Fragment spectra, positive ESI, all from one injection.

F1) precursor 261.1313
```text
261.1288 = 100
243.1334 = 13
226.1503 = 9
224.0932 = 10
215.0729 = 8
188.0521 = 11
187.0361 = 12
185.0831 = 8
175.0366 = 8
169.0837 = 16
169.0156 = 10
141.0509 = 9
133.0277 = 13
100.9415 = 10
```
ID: Best ion formula, uncertain: C10H22NaO6+. Another ion of the same compound would help confirm this. Observed at 0.6 min.

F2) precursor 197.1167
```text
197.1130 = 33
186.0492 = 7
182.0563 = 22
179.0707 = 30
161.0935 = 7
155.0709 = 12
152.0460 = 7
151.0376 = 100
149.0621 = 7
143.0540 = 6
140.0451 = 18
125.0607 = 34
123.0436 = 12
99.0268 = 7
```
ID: Likely formula C11H16O3 ([M+H]+, ion C11H17O3+). Observed at 2.0 min.

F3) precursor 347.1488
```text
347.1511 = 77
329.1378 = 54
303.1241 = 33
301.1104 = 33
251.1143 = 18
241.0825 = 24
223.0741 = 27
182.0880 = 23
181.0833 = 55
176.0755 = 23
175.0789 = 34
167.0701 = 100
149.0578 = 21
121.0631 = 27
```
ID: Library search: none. No formula scored well. Precursor loses H2O to 329.1378. Observed at 2.3 min.
